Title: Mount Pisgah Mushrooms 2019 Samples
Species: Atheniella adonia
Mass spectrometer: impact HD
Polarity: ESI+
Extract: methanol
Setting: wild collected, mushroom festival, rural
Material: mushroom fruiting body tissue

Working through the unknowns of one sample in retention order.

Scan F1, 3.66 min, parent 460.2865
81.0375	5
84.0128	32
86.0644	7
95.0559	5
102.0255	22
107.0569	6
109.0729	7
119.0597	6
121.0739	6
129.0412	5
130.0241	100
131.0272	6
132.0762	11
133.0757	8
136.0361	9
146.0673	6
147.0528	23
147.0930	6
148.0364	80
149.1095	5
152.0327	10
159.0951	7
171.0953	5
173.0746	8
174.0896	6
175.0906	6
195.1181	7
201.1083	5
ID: Small ions: 133.0757 C8H9N2+, 119.0597 C7H7N2+. No formula scored well. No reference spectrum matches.

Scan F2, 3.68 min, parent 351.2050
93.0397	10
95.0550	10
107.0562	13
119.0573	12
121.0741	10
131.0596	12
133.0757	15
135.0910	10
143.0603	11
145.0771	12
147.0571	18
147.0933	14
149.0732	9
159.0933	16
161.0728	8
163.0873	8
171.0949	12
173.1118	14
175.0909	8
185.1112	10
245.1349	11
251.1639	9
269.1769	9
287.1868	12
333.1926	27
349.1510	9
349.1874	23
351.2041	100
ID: Mass differences fit H2O to 333.1926. Small ions: 143.0603 C9H7N2+, 135.0910 C8H11N2+, 133.0757 C8H9N2+, 131.0596 C8H7N2+. No formula scored well. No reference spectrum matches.

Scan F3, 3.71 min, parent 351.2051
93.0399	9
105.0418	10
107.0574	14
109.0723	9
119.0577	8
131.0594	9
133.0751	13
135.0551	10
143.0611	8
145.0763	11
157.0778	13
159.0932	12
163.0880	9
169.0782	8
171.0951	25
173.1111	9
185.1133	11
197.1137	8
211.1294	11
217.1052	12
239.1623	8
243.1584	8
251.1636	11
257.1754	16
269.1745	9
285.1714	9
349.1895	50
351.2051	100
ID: No formula scored well. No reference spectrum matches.

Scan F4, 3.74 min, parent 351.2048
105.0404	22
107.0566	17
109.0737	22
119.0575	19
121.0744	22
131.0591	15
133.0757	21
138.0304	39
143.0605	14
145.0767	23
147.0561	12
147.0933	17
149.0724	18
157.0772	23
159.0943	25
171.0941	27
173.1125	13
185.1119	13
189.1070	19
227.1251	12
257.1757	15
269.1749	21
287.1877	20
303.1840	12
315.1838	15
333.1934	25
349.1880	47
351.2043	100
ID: Mass differences fit H2O to 333.1934, 2 H2O to 315.1838, CH2O2 + H2O to 287.1877. Small ions: 143.0605 C9H7N2+, 133.0757 C8H9N2+. No formula scored well. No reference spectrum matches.

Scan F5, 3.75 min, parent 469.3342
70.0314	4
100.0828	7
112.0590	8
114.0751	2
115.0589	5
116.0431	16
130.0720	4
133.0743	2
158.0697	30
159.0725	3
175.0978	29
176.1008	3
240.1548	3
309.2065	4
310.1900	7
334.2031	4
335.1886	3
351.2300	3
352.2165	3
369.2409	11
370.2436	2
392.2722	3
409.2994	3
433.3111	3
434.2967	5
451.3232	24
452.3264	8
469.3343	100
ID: Best ion formula, uncertain: C30H45O4+. The call may need more than this one scan.

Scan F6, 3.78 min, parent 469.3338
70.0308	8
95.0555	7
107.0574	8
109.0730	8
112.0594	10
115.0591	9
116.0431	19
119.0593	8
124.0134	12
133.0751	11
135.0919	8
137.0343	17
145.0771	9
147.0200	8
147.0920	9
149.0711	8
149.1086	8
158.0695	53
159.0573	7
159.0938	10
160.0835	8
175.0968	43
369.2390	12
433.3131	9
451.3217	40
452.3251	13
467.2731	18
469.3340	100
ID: Mass differences fit H2O to 451.3217, 2 H2O to 433.3131. Small ions: 147.0920 C9H11N2+, 135.0919 C8H11N2+. No formula scored well. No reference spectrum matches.

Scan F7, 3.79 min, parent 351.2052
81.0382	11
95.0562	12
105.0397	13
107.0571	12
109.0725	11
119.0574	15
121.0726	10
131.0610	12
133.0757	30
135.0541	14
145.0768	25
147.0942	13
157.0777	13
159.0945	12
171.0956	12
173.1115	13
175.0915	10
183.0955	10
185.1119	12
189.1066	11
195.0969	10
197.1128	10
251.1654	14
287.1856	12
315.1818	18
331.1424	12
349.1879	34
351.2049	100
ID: Small ions: 133.0757 C8H9N2+. No formula scored well. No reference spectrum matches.

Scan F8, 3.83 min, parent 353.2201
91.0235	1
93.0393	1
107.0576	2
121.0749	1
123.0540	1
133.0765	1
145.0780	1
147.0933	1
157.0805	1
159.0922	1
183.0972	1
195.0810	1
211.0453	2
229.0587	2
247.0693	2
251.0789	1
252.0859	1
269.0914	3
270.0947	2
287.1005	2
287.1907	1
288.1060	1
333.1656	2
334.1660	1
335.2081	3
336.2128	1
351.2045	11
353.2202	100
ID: Best ion formula, uncertain: C20H30N2NaO2+. This scan alone may not settle the call.

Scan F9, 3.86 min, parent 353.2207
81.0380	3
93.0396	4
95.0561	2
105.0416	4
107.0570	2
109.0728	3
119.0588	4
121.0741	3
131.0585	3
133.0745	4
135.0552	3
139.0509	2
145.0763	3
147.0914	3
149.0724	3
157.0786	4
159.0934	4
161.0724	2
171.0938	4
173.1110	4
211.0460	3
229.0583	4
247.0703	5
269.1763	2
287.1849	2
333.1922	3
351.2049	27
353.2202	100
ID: Best ion formula, uncertain: C20H30N2NaO2+. This scan alone may not settle the call.

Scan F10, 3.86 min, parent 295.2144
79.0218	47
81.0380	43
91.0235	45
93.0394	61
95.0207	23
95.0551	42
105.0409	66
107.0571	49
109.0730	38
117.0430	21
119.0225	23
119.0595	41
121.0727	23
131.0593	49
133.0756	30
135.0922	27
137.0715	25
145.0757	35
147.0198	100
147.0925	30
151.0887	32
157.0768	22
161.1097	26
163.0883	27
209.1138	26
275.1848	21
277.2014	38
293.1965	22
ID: Small ions: 133.0756 C8H9N2+, 119.0595 C7H7N2+. No formula scored well. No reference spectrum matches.

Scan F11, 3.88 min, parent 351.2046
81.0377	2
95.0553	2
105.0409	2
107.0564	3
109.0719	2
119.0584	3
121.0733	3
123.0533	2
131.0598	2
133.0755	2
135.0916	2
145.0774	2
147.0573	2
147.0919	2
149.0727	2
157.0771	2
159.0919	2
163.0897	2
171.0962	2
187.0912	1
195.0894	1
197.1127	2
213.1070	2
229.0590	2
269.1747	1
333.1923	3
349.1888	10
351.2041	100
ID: Mass differences fit H2O to 333.1923. Small ions: 159.0919 C10H11N2+, 147.0919 C9H11N2+, 135.0916 C8H11N2+, 133.0755 C8H9N2+, 131.0598 C8H7N2+. Commonly read as 159.0919 (tryptophan immonium), though other structures fit. No formula scored well. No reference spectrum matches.

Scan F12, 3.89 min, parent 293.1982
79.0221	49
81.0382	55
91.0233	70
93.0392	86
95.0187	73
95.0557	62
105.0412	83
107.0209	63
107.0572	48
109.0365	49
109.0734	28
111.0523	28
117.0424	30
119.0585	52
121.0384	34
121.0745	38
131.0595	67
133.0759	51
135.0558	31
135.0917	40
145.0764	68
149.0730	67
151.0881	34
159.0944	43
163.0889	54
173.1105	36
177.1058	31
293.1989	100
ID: Small ions: 135.0917 C8H11N2+, 133.0759 C8H9N2+, 131.0595 C8H7N2+. No formula scored well. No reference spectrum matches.

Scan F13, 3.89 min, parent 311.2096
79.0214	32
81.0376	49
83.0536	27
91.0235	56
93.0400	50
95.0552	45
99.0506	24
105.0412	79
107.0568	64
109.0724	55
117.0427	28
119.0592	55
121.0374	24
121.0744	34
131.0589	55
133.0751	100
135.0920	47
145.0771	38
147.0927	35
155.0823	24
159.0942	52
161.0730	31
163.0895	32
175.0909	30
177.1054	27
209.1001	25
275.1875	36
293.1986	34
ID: Mass differences fit H2O to 293.1986, 2 H2O to 275.1875. Small ions: 135.0920 C8H11N2+. No formula scored well. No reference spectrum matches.

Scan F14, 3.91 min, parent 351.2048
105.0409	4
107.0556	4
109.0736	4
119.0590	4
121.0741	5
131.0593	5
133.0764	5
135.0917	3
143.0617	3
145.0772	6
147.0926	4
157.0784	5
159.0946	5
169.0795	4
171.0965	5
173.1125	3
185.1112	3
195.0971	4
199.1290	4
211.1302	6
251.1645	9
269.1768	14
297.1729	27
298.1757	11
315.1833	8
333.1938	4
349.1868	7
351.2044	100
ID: Mass differences fit H2O to 333.1938, 2 H2O to 315.1833, 3 H2O to 297.1729. Small ions: 135.0917 C8H11N2+, 133.0764 C8H9N2+. No formula scored well. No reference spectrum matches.

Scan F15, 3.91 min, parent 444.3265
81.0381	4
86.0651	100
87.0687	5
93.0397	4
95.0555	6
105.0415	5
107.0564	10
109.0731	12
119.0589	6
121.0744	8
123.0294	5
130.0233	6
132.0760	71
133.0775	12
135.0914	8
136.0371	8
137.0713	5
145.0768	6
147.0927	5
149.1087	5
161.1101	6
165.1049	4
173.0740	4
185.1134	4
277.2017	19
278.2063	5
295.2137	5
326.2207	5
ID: Small ions: 137.0713 C7H9N2O+, 135.0914 C8H11N2+. No formula scored well. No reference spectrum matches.

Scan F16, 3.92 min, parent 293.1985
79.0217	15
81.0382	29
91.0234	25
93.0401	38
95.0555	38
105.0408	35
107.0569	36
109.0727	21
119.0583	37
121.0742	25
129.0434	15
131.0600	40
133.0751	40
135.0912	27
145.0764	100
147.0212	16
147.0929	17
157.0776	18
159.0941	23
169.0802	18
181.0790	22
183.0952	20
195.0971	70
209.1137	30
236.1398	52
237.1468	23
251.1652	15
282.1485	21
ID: Small ions: 135.0912 C8H11N2+, 133.0751 C8H9N2+, 131.0600 C8H7N2+. No formula scored well. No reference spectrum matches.

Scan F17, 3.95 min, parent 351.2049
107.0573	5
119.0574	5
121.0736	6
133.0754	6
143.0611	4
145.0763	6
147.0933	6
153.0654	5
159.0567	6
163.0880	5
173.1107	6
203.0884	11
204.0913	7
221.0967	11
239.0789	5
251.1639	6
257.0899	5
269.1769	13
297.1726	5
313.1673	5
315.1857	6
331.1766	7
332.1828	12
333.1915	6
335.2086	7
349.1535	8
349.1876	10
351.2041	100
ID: Mass differences fit 3 H2O to 297.1726. Small ions: 133.0754 C8H9N2+. No formula scored well. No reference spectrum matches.

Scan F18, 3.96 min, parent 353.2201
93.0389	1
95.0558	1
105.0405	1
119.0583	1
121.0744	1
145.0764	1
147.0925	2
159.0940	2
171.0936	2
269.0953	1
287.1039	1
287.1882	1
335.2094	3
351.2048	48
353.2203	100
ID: Best ion formula, uncertain: C20H30N2NaO2+. This scan alone may not settle the call.

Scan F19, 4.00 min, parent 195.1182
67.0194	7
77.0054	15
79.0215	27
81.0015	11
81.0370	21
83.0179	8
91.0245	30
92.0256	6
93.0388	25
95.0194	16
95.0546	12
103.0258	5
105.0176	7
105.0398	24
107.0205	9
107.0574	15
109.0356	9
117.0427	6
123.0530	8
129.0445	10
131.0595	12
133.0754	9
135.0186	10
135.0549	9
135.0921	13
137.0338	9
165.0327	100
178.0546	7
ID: No formula scored well. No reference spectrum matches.
